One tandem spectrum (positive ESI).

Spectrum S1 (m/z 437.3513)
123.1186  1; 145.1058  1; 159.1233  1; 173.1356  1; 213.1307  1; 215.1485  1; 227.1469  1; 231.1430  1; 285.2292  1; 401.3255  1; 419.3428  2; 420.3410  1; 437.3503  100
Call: Losses from the precursor: H2O to 419.3428. Fragments with one fitting formula: 123.1186 C9H15+. RT = 8.9 min

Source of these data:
Organism or sample type: Homo sapiens
Mass spectrometer: maXis
Preparation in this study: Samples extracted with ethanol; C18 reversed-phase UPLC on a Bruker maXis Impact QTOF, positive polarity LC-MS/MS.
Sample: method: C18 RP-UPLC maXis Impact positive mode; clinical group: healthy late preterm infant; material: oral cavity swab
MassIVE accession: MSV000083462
